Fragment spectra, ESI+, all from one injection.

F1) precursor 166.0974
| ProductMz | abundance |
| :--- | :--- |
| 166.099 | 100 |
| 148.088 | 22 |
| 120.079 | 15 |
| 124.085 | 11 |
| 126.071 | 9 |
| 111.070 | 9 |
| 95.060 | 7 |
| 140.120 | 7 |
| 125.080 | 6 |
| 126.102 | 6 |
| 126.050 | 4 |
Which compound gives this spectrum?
[M+H]+ of C8H11N3O; best candidate, uncertain: N-[2-(1H-imidazol-5-yl)ethyl]prop-2-enamide, C=CC(=O)NCCc1cnc[nH]1. RT = 12.6 min

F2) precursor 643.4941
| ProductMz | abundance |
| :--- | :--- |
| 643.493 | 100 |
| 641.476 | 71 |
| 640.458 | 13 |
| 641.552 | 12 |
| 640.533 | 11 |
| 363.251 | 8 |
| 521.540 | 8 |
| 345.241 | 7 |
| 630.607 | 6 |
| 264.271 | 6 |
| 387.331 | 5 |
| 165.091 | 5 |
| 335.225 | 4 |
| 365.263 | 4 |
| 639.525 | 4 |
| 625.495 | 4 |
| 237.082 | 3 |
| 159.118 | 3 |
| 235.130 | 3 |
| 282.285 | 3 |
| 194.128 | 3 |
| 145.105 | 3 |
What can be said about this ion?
Best ion formula, uncertain: C38H68NaO6+. This scan alone may not settle the call. RT = 12.6 min

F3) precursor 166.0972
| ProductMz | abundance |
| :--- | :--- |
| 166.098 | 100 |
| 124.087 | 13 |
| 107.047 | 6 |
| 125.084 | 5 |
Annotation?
Likely formula C8H11N3O ([M+H]+, ion C8H12N3O+). This scan alone may not settle the call. Estimated probability 0.80. RT = 12.6 min.
Peak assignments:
107.047 = C5H5N3+•
124.087 = C6H10N3+ loss of C2H2O
166.098 = C8H12N3O+ precursor

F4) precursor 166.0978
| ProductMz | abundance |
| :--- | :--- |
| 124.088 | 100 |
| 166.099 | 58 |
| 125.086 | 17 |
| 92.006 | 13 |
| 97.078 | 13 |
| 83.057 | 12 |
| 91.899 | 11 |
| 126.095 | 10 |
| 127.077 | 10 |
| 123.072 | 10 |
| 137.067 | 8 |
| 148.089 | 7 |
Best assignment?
Likely formula C8H11N3O ([M+H]+, ion C8H12N3O+). This scan alone may not settle the call. Estimated probability 0.88. RT = 12.6 min.
Peak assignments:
124.088 = C6H10N3+ loss of C2H2O
166.099 = C8H12N3O+ precursor

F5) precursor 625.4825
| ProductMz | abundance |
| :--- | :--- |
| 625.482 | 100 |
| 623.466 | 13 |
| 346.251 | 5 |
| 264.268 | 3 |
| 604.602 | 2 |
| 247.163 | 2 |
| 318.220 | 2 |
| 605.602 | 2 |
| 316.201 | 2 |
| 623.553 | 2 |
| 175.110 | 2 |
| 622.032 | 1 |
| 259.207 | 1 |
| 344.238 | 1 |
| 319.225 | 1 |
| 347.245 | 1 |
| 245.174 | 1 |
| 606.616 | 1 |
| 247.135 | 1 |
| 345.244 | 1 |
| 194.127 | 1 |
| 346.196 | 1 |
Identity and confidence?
Ion formula C38H66NaO5+; adduct and structure open. This ion alone may not settle the call. RT = 12.6 min

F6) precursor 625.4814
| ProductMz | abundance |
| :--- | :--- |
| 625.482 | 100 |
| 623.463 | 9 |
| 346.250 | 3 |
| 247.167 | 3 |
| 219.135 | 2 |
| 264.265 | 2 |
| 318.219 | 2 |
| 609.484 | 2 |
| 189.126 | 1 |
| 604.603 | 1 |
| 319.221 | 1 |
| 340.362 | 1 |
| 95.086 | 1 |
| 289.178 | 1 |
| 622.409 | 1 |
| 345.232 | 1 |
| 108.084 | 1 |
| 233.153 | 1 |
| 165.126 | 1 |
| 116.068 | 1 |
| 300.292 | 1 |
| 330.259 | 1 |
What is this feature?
Best ion formula, uncertain: C38H66NaO5+. This ion alone may not settle the call. RT = 12.6 min

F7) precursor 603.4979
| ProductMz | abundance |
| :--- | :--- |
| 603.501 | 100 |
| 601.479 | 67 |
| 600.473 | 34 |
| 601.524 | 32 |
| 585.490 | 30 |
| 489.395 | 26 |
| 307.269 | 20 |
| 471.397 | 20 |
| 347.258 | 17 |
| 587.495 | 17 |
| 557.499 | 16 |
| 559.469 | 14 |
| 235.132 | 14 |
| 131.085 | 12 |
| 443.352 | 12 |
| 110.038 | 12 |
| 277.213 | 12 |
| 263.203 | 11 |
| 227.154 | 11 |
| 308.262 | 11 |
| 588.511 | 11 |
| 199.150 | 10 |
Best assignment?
Best ion formula, uncertain: C38H67O5+. RT = 12.6 min

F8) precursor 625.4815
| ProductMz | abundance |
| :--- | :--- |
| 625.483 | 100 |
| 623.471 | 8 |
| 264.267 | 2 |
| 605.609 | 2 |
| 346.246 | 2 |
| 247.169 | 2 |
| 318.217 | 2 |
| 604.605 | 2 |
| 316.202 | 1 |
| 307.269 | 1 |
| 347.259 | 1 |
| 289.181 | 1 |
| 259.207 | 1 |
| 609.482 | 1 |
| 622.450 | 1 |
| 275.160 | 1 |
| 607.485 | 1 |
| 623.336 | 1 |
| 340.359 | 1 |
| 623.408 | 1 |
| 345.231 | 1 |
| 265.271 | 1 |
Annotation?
Ion formula C38H66NaO5+; adduct and structure open. This ion alone may not settle the call. RT = 12.6 min

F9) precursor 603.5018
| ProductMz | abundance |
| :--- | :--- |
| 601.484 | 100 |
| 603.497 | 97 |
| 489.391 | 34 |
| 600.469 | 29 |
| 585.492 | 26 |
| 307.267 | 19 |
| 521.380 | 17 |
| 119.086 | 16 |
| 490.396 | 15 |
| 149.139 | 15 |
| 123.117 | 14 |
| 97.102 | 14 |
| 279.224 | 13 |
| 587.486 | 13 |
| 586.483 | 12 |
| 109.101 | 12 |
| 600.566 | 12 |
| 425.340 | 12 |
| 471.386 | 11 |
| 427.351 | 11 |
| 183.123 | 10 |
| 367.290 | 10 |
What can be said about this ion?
Best ion formula, uncertain: C38H67O5+. RT = 12.6 min

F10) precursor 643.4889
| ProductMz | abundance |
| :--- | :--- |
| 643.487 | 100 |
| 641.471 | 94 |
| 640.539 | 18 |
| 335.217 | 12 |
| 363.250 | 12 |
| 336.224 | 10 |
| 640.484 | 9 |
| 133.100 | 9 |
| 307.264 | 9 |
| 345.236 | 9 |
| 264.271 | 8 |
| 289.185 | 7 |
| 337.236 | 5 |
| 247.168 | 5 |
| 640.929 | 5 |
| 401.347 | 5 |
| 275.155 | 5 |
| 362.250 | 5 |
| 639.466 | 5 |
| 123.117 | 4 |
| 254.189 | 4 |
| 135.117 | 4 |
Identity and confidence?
Best ion formula, uncertain: C38H68NaO6+. This scan alone may not settle the call. RT = 12.7 min

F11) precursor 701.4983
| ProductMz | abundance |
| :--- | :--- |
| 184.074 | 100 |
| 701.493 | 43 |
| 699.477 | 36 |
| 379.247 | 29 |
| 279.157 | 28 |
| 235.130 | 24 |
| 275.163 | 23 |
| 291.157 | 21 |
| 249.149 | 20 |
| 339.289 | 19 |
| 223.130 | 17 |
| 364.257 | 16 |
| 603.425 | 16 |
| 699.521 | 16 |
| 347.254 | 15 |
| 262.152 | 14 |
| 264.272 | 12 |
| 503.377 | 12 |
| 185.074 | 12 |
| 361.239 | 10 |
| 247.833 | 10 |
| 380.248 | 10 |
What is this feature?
Tentative formulas, best first: C40H70NaO8+, score 0.12. RT = 12.7 min

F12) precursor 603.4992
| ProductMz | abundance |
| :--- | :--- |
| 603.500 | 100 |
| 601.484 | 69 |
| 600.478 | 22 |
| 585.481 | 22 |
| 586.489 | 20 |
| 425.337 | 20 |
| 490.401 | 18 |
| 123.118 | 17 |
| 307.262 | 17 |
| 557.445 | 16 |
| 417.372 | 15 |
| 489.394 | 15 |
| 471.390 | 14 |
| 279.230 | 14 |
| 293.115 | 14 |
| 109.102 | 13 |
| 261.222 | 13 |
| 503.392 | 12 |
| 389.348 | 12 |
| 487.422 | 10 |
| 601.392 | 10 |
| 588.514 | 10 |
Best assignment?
Best ion formula, uncertain: C38H67O5+. RT = 12.7 min

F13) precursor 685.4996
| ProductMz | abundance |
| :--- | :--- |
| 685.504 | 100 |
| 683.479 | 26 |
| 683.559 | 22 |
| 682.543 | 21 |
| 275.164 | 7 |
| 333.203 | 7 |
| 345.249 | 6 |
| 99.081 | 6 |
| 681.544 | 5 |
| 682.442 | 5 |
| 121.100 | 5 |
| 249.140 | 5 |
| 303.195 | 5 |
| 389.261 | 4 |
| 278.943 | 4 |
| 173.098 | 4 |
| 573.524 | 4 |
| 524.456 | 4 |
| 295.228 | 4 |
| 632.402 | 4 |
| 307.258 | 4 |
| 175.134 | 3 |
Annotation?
Fragments with one fitting formula: 99.081 C6H11O+. RT = 12.7 min

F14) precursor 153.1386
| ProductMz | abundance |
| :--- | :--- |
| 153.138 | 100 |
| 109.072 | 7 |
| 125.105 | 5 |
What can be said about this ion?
Best ion formula, uncertain: C9H17N2+. This scan alone may not settle the call. RT = 12.7 min

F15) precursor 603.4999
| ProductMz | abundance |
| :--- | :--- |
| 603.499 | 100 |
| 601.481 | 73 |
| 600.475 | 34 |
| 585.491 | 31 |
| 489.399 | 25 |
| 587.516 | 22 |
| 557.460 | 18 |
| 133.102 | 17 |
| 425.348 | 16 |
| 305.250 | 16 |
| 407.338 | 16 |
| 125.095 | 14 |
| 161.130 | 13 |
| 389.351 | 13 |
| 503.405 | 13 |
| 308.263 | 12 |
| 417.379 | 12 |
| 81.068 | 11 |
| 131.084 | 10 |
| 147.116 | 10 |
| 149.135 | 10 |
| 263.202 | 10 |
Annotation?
Best ion formula, uncertain: C38H67O5+. RT = 12.7 min

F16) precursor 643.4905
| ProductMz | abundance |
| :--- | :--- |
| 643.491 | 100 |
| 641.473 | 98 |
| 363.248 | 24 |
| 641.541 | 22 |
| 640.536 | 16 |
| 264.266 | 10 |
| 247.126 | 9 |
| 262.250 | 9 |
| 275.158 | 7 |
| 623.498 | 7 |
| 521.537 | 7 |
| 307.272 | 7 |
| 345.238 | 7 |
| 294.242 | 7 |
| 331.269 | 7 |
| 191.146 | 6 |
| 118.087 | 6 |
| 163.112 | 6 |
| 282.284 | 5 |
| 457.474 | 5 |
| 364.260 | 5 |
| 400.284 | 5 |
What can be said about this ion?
Best ion formula, uncertain: C38H68NaO6+. This scan alone may not settle the call. RT = 12.8 min

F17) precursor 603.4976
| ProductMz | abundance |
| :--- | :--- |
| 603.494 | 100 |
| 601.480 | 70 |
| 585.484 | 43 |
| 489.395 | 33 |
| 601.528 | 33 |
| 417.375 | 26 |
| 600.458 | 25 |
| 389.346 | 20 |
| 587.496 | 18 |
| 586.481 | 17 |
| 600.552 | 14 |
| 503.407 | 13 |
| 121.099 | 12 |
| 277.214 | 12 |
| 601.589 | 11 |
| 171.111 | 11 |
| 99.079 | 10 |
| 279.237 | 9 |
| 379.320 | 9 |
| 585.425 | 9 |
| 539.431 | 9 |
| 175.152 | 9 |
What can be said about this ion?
Best ion formula, uncertain: C38H67O5+. RT = 12.8 min

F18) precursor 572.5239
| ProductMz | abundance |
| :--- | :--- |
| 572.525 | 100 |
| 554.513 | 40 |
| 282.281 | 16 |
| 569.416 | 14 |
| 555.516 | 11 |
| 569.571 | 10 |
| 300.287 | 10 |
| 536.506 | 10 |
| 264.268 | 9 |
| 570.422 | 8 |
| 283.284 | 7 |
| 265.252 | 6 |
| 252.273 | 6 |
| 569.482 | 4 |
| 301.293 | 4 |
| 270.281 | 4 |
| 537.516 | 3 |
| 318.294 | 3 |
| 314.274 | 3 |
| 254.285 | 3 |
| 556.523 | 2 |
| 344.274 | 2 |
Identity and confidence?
Ion formula C34H70NO5+; adduct and structure open. This scan alone may not settle the call. Estimated probability 0.95. RT = 12.8 min.
Peak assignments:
254.285 = C17H36N+
264.268 = C18H34N+
265.252 = C18H33O+
282.281 = C18H36NO+
536.506 = C34H66NO3+ loss of 2 H2O
554.513 = C34H68NO4+ loss of H2O
572.525 = C34H70NO5+ precursor

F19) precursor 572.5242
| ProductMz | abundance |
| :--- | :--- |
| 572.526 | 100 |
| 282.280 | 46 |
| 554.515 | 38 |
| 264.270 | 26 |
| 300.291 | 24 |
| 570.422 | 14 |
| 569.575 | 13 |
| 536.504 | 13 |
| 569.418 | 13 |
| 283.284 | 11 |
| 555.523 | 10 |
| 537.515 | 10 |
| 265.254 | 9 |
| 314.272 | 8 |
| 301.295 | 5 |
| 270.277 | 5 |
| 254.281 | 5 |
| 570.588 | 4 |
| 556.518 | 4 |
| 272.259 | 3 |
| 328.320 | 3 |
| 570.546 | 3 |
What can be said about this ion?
Tentatively the lipid Cer 34:0;O4 (C34H69NO5, [M+H]+). Estimated probability 0.52. RT = 12.8 min.
Peak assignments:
264.270 = C18H34N+
265.254 = C18H33O+
272.259 = C16H34NO2+
282.280 = C18H36NO+
300.291 = C18H38NO2+
328.320 = C20H42NO2+
536.504 = C34H66NO3+ loss of 2 H2O
554.515 = C34H68NO4+ loss of H2O
572.526 = C34H70NO5+ precursor

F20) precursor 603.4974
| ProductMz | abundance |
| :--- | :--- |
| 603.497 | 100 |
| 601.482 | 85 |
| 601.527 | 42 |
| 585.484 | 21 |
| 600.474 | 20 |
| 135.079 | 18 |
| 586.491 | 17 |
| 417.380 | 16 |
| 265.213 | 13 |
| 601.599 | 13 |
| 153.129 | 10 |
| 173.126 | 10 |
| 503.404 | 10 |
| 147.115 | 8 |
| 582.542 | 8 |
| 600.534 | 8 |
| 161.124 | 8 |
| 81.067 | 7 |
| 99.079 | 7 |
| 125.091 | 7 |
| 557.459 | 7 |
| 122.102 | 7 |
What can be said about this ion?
Best ion formula, uncertain: C38H67O5+. RT = 12.9 min

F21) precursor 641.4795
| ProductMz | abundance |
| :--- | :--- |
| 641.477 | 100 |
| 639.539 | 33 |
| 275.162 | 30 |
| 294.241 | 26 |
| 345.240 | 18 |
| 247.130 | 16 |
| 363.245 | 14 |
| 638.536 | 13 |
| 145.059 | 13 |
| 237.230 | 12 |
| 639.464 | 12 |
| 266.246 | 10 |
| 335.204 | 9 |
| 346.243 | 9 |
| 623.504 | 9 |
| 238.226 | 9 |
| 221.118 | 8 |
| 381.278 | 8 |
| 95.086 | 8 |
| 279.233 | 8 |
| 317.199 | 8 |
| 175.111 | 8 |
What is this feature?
Fragments with one fitting formula: 95.086 C7H11+. RT = 12.9 min

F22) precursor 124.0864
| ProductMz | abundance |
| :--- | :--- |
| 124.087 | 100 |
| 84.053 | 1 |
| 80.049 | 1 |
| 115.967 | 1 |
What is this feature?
Ion formula C6H10N3+; adduct and structure open. This scan alone may not settle the call. RT = 12.9 min

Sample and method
Organism or sample type: Mus musculus
MS platform: maXis
Sample: extract: ethanol-water (9:1); material: feces; treatment: high-fat diet; genotype: Iga knockout; antibiotics: none; time: 11 months; health: obese no IgA; method: reverse phase C18, ESI positive, maXis Impact HD; strain: C57Bl/6
Title: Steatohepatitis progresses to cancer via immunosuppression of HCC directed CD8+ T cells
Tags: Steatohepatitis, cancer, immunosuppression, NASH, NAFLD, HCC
